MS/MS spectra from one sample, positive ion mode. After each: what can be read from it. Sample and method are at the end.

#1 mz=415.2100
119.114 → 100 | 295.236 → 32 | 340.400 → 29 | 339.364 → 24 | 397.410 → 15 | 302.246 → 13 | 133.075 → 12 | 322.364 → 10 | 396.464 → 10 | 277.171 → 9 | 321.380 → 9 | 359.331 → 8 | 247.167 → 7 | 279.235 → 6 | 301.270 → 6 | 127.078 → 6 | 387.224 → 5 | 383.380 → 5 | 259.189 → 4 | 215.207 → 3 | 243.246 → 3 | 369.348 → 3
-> Ion formula probably C24H31O6+. A better scan would help confirm this. Much of the strong signal is not assigned to this ion. Observed at 11.6 min.

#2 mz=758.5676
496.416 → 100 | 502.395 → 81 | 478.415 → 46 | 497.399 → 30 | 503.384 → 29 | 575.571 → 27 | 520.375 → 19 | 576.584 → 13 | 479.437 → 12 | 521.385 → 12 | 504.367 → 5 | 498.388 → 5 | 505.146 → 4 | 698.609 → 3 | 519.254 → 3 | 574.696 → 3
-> Ion formula probably C42H81NO8P+. A better scan would help confirm this. Confidence 0.76. Observed at 11.8 min.
Peak formulas, by exact mass: 520.375 = C27H55NO6P+; 503.384 = C28H56O5P+; 498.388 = C25H57NO6P+; 496.416 = C26H59NO5P+

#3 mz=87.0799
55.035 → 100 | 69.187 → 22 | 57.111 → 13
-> Ion formula probably C5H11O+. A better scan would help confirm this. Much of the strong signal is not assigned to this ion. Observed at 11.8 min.

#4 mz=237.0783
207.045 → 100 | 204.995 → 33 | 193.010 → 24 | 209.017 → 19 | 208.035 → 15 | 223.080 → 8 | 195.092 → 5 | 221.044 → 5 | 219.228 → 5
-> Likely siloxane background ion. A better scan would help confirm this. Confidence 0.93. Observed at 11.4 min.

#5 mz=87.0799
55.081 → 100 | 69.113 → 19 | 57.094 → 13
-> Ion formula probably C5H11O+. A better scan would help confirm this. Much of the strong signal is not assigned to this ion. Observed at 11.9 min.

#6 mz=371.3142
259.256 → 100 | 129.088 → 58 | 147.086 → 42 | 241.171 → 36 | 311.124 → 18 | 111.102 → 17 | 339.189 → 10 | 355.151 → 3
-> Ion formula probably C22H43O4+. A better scan would help confirm this. Much of the strong signal is not assigned to this ion. Observed at 11.7 min.

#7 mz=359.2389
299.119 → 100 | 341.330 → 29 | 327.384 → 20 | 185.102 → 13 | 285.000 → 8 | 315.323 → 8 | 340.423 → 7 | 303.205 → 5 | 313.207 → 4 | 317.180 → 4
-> Likely siloxane background ion. A better scan would help confirm this. Confidence 0.93. Observed at 11.8 min.

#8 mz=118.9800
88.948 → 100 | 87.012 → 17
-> Likely inorganic or metal-containing ion. A better scan would help confirm this. Confidence 0.78. Observed at 11.5 min.

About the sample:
Organism or sample type: Homo sapiens
Acquired on: LTQ Orbitrap Velos (Thermo Scientific)
Sample metadata: material: maternal plasma
Title: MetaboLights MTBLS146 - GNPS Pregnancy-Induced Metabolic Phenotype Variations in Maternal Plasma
